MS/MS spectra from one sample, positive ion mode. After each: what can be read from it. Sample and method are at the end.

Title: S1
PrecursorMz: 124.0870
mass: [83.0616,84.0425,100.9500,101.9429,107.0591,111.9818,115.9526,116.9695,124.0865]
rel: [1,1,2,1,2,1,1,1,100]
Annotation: Best ion formula, uncertain: C6H10N3+. Eluted at 10.8 min.

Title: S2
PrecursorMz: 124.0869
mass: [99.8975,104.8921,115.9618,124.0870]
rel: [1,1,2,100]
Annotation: Best ion formula, uncertain: C6H10N3+. Eluted at 10.8 min.

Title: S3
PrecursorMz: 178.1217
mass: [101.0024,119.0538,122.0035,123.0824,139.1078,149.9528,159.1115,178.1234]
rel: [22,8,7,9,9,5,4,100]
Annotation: Best ion formula, uncertain: C11H16NO+. A better scan would help confirm this. Eluted at 11.3 min.

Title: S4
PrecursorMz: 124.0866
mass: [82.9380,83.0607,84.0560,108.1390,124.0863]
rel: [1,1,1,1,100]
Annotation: Ion formula C6H10N3+; adduct and structure open. Eluted at 10.8 min.
Peak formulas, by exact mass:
m/z 83.0607 C4H7N2+ (loss of C2H3N)
m/z 84.0560 C3H6N3+ (loss of C3H4)
m/z 124.0863 C6H10N3+ (precursor)

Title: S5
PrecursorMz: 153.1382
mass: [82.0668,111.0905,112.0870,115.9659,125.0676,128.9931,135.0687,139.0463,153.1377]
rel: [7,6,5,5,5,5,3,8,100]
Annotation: Best ion formula, uncertain: C9H17N2+. Eluted at 10.6 min.

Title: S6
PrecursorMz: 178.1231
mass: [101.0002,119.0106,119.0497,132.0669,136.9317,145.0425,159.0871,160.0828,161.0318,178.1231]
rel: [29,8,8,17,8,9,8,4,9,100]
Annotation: Ion formula C11H16NO+; adduct and structure open. A better scan would help confirm this. Eluted at 11.3 min.

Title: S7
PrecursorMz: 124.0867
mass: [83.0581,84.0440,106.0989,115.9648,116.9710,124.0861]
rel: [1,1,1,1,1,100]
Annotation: Best ion formula, uncertain: C6H10N3+. Eluted at 11.0 min.

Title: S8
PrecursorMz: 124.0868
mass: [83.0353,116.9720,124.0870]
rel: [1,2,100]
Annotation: Ion formula C6H10N3+; adduct and structure open. A better scan would help confirm this. Eluted at 10.5 min.

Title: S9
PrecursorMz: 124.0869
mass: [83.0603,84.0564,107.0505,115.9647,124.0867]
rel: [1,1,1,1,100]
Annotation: Ion formula C6H10N3+; adduct and structure open. Eluted at 10.9 min.

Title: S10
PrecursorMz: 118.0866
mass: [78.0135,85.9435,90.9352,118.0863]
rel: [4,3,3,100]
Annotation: Best ion formula, uncertain: C5H12NO2+. A better scan would help confirm this. Eluted at 10.6 min.

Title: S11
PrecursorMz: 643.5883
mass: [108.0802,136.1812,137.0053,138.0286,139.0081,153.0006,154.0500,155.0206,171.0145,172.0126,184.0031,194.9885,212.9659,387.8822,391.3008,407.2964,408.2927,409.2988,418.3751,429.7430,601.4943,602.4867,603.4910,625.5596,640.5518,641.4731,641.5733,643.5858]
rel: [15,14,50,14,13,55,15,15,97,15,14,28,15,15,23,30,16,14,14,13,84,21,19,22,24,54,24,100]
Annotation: Low-mass fragments fit 154.0500 C7H8NO3+, 138.0286 C5H4N3O2+, 108.0802 C7H10N+. Eluted at 10.7 min.

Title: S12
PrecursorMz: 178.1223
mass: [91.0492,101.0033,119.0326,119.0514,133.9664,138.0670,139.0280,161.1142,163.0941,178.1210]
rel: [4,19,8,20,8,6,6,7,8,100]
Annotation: Ion formula C11H16NO+; adduct and structure open. A better scan would help confirm this. Eluted at 10.7 min.

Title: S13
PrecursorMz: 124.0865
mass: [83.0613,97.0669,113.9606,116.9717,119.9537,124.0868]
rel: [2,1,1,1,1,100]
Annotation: Ion formula C6H10N3+; adduct and structure open. A better scan would help confirm this. Eluted at 10.7 min.

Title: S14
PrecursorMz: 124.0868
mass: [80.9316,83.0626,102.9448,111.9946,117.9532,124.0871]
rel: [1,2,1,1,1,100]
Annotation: Best ion formula, uncertain: C6H10N3+. Eluted at 11.1 min.

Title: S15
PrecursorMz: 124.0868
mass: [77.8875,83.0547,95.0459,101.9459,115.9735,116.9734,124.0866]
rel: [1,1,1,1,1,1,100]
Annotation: Ion formula C6H10N3+; adduct and structure open. A better scan would help confirm this. Eluted at 10.8 min.

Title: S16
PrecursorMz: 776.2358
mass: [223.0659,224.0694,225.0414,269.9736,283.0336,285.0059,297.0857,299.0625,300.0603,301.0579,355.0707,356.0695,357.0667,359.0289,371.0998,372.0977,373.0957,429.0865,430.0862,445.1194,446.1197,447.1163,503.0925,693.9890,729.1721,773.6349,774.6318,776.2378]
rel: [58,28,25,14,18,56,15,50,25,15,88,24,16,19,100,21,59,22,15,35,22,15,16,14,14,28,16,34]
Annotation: Reads as siloxane background ion. A better scan would help confirm this. Eluted at 11.2 min.

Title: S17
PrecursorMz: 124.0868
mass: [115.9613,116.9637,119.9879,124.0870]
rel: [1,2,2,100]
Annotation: Best ion formula, uncertain: C6H10N3+. Eluted at 10.6 min.

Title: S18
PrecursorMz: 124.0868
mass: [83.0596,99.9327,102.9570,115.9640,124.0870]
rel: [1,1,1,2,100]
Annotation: Best ion formula, uncertain: C6H10N3+. Eluted at 11.0 min.

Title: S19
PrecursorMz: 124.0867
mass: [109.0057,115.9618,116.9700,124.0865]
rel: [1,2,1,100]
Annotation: C6H10N3+; most likely C6H9N3 as [M+H]+. No structure assigned. Eluted at 10.7 min.

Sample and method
Acquired on: maXis
Run type: blank
Title: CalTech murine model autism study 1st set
